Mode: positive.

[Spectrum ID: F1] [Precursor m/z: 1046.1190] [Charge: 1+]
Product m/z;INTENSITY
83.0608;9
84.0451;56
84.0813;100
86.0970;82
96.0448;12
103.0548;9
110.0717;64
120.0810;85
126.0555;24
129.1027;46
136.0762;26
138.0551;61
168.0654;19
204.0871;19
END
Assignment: By mass alone: 136.0762 C8H10NO+, 126.0555 C6H8NO2+, 120.0810 C8H10N+, 103.0548 C8H7+, 86.0970 C5H12N+, 84.0813 C5H10N+, 84.0451 C4H6NO+, 83.0608 C4H7N2+. Possible markers: 136.0762 (tyrosine immonium), 120.0810 (phenylalanine immonium), 86.0970 (leucine or isoleucine immonium). It comes off at 328 s.

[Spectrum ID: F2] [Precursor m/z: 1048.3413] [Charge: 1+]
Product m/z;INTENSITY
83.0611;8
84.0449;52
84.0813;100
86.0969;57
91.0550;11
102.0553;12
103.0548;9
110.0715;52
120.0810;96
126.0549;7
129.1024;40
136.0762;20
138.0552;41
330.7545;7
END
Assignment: By mass alone: 120.0810 C8H10N+, 110.0715 C5H8N3+, 103.0548 C8H7+, 102.0553 C4H8NO2+, 91.0550 C7H7+, 86.0969 C5H12N+, 84.0813 C5H10N+, 84.0449 C4H6NO+, 83.0611 C4H7N2+. Possible markers: 120.0810 (phenylalanine immonium), 110.0715 (histidine immonium), 86.0969 (leucine or isoleucine immonium). It comes off at 342 s.

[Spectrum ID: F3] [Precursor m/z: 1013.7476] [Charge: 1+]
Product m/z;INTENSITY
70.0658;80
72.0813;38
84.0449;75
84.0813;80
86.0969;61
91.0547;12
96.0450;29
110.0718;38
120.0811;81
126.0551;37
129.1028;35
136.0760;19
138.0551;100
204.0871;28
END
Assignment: By mass alone: 129.1028 C6H13N2O+, 120.0811 C8H10N+, 96.0450 C5H6NO+, 91.0547 C7H7+, 86.0969 C5H12N+, 84.0813 C5H10N+, 84.0449 C4H6NO+, 72.0813 C4H10N+, 70.0658 C4H8N+. Possible markers: 120.0811 (phenylalanine immonium), 86.0969 (leucine or isoleucine immonium), 84.0813 (lysine or pipecolate immonium). It comes off at 305 s.

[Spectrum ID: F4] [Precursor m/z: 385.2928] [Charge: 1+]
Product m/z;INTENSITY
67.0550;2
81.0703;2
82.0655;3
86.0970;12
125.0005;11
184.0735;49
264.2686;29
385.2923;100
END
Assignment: By mass alone: 86.0970 C5H12N+, 82.0655 C5H8N+. It comes off at 451 s.

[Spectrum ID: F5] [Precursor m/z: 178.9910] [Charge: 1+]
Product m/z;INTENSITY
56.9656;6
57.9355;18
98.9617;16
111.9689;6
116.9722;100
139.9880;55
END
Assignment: Reads as inorganic or metal-containing ion. Estimated probability 0.80. It comes off at 374 s.

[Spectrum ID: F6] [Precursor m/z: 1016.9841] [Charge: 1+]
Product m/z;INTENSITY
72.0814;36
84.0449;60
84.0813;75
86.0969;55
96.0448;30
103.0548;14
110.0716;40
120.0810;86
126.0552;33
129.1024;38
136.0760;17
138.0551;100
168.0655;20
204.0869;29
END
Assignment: By mass alone: 120.0810 C8H10N+, 103.0548 C8H7+, 96.0448 C5H6NO+, 86.0969 C5H12N+, 84.0813 C5H10N+, 84.0449 C4H6NO+, 72.0814 C4H10N+. Possible markers: 120.0810 (phenylalanine immonium), 86.0969 (leucine or isoleucine immonium), 84.0813 (lysine or pipecolate immonium). It comes off at 309 s.

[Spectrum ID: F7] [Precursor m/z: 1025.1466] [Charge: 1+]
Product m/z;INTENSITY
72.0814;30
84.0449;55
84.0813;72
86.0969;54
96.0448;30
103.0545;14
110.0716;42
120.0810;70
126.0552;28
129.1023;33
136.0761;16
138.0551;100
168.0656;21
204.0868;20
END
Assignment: By mass alone: 120.0810 C8H10N+, 103.0545 C8H7+, 96.0448 C5H6NO+, 86.0969 C5H12N+, 84.0813 C5H10N+, 84.0449 C4H6NO+, 72.0814 C4H10N+. Possible markers: 120.0810 (phenylalanine immonium), 86.0969 (leucine or isoleucine immonium), 84.0813 (lysine or pipecolate immonium). It comes off at 309 s.

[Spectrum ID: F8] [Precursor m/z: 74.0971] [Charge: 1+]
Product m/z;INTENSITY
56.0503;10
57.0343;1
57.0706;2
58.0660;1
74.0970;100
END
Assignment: Ion formula probably C4H12N+. It comes off at 561 s.

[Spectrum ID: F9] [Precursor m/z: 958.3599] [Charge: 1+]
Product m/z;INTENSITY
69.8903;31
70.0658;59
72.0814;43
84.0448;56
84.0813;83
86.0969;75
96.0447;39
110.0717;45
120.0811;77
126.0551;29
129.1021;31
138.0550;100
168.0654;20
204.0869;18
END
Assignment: By mass alone: 120.0811 C8H10N+, 86.0969 C5H12N+, 84.0813 C5H10N+, 84.0448 C4H6NO+, 72.0814 C4H10N+, 70.0658 C4H8N+. Possible markers: 120.0811 (phenylalanine immonium), 86.0969 (leucine or isoleucine immonium), 84.0813 (lysine or pipecolate immonium). It comes off at 307 s.

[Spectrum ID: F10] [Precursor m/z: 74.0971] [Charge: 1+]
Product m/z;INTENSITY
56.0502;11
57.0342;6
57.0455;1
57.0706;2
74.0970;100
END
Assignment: Ion formula probably C4H12N+. It comes off at 459 s.

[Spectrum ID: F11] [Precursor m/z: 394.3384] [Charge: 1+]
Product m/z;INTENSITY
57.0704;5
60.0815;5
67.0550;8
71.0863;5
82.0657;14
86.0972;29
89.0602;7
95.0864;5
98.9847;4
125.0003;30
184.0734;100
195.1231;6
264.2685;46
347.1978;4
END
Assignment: By mass alone: 89.0602 C4H9O2+, 86.0972 C5H12N+, 82.0657 C5H8N+, 71.0863 C5H11+, 67.0550 C5H7+, 60.0815 C3H10N+. It comes off at 530 s.

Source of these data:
Instrument: Q Exactive
Run type: blank
Method: polar C18, positive mode, Q Exactive
Project: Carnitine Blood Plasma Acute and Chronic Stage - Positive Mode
